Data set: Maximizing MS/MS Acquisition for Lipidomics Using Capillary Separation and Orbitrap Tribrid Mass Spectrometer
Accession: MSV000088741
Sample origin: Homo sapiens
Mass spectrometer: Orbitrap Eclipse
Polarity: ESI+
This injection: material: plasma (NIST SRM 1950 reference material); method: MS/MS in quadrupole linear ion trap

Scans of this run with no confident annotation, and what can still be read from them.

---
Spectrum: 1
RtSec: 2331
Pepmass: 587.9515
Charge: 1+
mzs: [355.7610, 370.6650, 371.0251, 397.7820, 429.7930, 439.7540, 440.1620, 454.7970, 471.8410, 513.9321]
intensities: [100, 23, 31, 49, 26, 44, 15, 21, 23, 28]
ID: Reads as inorganic or metal-containing ion. (p = 0.65)

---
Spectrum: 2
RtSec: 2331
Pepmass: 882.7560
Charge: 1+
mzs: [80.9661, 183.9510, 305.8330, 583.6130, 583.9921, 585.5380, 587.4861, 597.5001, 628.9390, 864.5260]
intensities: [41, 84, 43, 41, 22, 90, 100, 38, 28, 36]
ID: Best ion formula, uncertain: C56H100NO6+. Much of the strong signal is not assigned to this ion.

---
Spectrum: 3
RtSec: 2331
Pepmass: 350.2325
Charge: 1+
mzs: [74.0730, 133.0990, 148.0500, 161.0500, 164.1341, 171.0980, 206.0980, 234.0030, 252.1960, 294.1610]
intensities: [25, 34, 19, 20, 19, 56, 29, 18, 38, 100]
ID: Best ion formula, uncertain: C20H32NO4+. Much of the strong signal is not assigned to this ion.

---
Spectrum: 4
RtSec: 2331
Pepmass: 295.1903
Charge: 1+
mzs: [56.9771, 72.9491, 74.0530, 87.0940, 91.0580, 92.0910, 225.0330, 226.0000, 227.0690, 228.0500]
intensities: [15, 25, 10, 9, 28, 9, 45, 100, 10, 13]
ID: Reads as siloxane background ion. This scan alone may not settle the call. (p = 0.93)

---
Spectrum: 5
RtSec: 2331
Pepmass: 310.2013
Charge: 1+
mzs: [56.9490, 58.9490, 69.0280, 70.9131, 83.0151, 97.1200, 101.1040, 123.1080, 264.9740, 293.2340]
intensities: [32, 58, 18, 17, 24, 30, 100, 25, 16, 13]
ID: Best ion formula, uncertain: C17H28NO4+. Much of the strong signal is not assigned to this ion.

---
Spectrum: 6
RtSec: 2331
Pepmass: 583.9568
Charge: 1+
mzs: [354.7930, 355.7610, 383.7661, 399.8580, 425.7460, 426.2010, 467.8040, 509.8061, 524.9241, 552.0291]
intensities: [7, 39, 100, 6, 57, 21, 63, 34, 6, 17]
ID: Reads as inorganic or metal-containing ion. (p = 0.65)

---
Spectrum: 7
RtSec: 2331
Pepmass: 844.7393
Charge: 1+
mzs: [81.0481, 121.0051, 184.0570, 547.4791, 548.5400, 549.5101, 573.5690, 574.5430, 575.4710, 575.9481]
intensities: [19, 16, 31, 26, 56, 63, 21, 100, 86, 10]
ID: Best ion formula, uncertain: C53H98NO6+.

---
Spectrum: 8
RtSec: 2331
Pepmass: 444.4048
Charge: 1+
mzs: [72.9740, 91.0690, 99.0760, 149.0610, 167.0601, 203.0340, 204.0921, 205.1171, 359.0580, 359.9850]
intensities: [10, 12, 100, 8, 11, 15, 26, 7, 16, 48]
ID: Best ion formula, uncertain: C26H54NO4+. Much of the strong signal is not assigned to this ion.

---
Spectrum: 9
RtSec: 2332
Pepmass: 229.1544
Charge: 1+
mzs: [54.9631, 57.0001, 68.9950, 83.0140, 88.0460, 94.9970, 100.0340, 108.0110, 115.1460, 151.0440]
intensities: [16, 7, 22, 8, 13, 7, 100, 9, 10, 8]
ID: Best ion formula, uncertain: C11H21N2O3+. This scan alone may not settle the call. Much of the strong signal is not assigned to this ion.

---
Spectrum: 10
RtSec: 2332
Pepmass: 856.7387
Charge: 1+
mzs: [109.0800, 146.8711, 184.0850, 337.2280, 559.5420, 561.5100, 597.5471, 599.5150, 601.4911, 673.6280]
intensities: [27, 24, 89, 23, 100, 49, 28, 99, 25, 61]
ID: Best ion formula, uncertain: C54H98NO6+.

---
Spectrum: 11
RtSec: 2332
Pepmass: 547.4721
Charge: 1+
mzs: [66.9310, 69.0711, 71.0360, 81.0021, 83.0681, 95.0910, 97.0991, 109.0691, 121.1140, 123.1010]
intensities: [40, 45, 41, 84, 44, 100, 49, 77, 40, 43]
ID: Best ion formula, uncertain: C35H63O4+.

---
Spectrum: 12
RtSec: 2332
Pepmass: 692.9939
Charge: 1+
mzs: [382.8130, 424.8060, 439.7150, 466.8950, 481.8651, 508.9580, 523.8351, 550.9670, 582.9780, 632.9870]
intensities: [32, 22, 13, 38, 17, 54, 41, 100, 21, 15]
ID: Reads as inorganic or metal-containing ion. (p = 0.65)

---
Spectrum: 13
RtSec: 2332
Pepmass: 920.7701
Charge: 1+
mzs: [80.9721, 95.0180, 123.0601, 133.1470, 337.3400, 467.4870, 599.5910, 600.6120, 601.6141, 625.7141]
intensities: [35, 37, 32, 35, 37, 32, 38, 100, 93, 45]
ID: Best ion formula, uncertain: C59H102NO6+. Much of the strong signal is not assigned to this ion.

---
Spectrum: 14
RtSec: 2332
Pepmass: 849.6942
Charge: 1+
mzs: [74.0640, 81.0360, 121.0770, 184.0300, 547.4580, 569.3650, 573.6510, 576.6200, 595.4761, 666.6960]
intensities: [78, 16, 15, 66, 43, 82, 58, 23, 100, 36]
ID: Best ion formula, uncertain: C53H94NaO6+. This scan alone may not settle the call.

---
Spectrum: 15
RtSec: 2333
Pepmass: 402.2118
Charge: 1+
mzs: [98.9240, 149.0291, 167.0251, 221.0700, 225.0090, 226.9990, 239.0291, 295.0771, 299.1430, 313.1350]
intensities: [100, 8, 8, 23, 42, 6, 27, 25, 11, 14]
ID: Reads as siloxane background ion. This scan alone may not settle the call. (p = 0.93)

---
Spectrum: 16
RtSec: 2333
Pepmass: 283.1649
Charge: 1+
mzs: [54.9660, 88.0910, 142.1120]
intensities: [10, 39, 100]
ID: Best ion formula, uncertain: C14H23N2O4+. This scan alone may not settle the call. Much of the strong signal is not assigned to this ion.

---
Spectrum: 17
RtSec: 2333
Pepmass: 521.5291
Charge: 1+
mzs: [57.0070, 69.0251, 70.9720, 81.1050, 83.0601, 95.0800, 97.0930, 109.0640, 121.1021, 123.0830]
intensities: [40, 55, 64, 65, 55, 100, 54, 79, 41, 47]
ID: Not annotated.

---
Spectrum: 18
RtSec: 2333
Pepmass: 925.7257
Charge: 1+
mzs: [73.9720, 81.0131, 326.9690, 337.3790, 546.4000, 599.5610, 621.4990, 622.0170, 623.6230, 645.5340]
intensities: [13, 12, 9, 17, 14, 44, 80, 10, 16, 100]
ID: Best ion formula, uncertain: C59H98NaO6+.
Peak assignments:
  599.5610 = C37H75O5+
  621.4990 = C43H66NaO+

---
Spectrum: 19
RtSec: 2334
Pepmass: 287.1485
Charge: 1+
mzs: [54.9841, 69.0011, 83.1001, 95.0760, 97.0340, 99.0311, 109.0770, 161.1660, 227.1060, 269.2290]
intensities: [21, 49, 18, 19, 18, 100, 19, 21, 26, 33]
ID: Not annotated.

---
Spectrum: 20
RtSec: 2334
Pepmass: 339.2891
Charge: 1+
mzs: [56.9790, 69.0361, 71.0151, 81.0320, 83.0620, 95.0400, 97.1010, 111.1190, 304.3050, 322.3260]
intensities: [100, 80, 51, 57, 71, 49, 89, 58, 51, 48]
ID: Unknown.

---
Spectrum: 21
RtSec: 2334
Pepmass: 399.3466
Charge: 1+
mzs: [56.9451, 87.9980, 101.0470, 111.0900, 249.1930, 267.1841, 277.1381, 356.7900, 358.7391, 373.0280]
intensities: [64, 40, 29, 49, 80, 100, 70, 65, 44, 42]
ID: Best ion formula, uncertain: C24H47O4+. Much of the strong signal is not assigned to this ion.

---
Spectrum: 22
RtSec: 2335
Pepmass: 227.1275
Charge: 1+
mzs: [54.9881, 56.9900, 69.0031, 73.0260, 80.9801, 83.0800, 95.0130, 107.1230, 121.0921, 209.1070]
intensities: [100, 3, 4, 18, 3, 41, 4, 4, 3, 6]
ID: Ion formula C12H19O4+; adduct and structure open. This scan alone may not settle the call. Much of the strong signal is not assigned to this ion.

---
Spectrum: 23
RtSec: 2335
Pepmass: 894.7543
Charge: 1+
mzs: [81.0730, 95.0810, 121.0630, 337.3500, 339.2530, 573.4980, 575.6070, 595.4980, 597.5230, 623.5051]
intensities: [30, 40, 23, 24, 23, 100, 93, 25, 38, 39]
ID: Ion formula C57H100NO6+; adduct and structure open.

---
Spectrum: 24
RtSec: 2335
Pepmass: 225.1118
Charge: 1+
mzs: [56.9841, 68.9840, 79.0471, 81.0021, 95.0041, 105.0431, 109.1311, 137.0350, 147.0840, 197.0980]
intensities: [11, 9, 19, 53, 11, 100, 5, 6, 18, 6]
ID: Ion formula C12H17O4+; adduct and structure open. This scan alone may not settle the call.

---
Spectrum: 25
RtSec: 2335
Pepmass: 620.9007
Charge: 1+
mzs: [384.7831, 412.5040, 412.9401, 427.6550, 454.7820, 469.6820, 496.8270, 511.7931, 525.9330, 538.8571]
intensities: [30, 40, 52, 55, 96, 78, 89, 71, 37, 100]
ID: Reads as inorganic or metal-containing ion. (p = 0.65)

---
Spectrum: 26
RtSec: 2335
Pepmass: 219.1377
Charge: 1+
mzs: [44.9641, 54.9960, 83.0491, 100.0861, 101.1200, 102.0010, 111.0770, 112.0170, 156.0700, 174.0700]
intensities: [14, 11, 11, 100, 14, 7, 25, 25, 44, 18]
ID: Unknown.

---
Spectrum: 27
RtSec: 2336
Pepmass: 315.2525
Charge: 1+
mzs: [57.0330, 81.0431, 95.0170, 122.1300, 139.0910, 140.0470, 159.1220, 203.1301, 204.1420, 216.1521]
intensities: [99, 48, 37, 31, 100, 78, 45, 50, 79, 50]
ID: Best ion formula, uncertain: C18H35O4+. Much of the strong signal is not assigned to this ion.

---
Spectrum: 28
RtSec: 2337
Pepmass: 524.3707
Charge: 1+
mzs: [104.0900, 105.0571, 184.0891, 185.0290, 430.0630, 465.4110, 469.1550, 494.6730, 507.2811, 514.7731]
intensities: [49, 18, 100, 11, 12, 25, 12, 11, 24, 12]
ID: Best ion formula, uncertain: C26H55NO7P+. Much of the strong signal is not assigned to this ion.

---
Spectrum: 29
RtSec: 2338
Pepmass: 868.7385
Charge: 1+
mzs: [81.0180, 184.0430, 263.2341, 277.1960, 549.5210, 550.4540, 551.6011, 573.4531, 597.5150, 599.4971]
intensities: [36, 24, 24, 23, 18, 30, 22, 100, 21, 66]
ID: Ion formula C55H98NO6+; adduct and structure open.

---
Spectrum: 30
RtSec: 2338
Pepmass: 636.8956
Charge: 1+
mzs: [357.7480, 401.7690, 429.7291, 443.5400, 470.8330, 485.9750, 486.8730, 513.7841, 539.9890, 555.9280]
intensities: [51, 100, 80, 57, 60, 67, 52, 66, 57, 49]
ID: Reads as inorganic or metal-containing ion. (p = 0.65)
